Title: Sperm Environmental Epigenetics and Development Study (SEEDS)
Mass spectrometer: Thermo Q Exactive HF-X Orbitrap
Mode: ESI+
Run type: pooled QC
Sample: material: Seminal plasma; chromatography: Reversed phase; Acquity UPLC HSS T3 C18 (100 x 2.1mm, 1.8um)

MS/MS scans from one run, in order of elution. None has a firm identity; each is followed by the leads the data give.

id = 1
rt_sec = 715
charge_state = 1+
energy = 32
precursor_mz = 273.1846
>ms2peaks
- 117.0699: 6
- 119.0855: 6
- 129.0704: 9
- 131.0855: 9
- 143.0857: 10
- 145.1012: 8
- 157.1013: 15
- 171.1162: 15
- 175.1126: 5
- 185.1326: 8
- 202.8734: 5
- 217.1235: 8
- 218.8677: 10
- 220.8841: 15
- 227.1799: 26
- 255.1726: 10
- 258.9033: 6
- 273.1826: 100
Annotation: Neutral losses: CH2O2 to 227.1799. Small ions: 157.1013 C12H13+, 143.0857 C11H11+, 131.0855 C10H11+. Formula: undetermined. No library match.

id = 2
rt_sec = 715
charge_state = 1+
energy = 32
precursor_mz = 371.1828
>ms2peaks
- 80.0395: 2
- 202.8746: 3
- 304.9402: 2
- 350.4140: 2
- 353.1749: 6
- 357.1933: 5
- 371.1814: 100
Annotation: Ion formula probably C20H28NaO5+. A better scan would help confirm this.

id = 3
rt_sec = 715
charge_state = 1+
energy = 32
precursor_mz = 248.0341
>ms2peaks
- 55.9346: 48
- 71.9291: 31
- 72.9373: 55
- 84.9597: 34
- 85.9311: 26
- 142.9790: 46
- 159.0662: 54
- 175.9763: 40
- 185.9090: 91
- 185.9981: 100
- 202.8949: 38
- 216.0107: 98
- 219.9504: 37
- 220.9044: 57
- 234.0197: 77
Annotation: Likely inorganic or metal-containing ion. Confidence 0.80.

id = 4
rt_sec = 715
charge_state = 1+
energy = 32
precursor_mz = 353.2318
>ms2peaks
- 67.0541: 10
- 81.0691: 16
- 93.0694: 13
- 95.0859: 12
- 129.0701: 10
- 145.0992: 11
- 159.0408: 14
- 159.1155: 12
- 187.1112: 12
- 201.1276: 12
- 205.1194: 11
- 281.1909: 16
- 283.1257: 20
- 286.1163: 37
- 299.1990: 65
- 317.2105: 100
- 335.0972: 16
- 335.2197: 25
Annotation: Neutral losses: 2 H2O to 317.2105. Ion formula C20H33O5+; adduct and structure open. A better scan would help confirm this.

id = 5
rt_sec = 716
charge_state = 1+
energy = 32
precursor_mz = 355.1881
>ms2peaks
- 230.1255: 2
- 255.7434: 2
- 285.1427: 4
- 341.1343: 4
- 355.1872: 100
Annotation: Ion formula probably C20H28NaO4+. A better scan would help confirm this.

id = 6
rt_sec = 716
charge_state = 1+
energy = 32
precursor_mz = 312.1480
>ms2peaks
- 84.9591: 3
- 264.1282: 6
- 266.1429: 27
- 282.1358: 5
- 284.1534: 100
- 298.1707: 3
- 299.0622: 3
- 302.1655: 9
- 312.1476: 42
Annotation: Reads as calcium adduct ion (CaC14H26NO4+). Confidence 0.62.

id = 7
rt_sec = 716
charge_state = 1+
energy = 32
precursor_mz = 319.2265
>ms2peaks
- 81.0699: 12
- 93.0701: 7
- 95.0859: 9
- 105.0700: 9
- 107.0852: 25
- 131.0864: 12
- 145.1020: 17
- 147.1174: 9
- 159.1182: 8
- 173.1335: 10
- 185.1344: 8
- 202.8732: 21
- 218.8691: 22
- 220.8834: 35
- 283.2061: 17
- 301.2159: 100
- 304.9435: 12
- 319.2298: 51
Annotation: Neutral losses: H2O to 301.2159, 2 H2O to 283.2061. Small ions: 107.0852 C8H11+, 95.0859 C7H11+, 81.0699 C6H9+. Formula: undetermined. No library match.

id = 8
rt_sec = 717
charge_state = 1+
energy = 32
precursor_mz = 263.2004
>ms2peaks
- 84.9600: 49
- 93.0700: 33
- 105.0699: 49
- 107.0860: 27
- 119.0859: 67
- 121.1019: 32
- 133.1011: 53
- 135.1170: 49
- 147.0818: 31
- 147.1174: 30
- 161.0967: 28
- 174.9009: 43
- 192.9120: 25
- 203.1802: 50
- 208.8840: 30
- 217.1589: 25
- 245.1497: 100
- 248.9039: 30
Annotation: Neutral losses: C2H6O to 217.1589, C2H4O2 to 203.1802. Small ions: 133.1011 C10H13+, 119.0859 C9H11+, 105.0699 C8H9+. Formula: undetermined. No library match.

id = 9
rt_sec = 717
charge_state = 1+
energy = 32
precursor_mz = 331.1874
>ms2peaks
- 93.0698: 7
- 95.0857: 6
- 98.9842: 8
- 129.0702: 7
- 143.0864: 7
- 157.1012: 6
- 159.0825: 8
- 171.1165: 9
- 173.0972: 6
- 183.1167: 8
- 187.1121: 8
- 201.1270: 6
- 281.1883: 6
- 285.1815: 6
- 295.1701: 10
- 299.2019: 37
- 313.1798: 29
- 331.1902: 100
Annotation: Neutral losses: CH2O2 to 285.1815. Ion formula probably C18H28NaO4+. A better scan would help confirm this.

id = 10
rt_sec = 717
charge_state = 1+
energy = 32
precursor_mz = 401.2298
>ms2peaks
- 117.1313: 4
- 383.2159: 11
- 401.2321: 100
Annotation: Ion formula probably C22H34NaO5+. A better scan would help confirm this.

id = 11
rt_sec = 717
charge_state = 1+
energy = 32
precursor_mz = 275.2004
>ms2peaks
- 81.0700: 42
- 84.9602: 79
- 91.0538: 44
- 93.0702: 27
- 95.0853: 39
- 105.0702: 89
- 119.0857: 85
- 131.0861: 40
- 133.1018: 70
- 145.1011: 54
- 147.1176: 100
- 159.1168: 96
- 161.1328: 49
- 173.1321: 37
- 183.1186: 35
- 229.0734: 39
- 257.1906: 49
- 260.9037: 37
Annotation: Neutral losses: H2O to 257.1906. Small ions: 159.1168 C12H15+, 119.0857 C9H11+, 105.0702 C8H9+. Formula: undetermined. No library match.

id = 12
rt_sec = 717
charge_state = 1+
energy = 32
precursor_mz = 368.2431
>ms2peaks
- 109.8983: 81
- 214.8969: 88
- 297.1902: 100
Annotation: Ion formula probably C20H34NO5+. Much of the strong signal is not assigned to this ion.

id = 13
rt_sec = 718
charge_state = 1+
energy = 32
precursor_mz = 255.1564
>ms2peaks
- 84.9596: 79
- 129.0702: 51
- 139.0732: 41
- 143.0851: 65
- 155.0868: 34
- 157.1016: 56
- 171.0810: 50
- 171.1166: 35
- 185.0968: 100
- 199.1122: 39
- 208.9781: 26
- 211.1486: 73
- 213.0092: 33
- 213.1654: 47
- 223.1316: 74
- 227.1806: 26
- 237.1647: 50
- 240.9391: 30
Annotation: Formula: undetermined. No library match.

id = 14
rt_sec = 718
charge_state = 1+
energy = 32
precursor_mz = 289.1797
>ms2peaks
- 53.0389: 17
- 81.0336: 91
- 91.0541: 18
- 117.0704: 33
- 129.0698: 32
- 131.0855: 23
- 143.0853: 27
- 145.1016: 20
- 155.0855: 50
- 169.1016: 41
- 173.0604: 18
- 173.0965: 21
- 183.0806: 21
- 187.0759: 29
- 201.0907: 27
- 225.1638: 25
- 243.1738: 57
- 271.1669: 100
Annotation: Neutral losses: CH2O2 to 243.1738, CH2O2 + H2O to 225.1638. Main product ions: 243.1738 C17H23O+, 155.0855 C12H11+, 81.0336 C5H5O+. Ion formula C18H25O3+; adduct and structure open. Confidence 0.94.

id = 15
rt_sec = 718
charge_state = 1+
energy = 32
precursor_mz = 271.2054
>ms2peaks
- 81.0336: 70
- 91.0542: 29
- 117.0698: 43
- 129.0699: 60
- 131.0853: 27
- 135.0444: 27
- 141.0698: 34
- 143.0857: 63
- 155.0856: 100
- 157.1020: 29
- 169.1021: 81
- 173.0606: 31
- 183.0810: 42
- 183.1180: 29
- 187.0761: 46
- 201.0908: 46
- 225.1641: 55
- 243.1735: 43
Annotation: Neutral losses: C2H4 to 243.1735, C2H6O to 225.1641. Ion formula C19H27O+; adduct and structure open. A better scan would help confirm this. Confidence 0.98. The spectrum may be mixed.
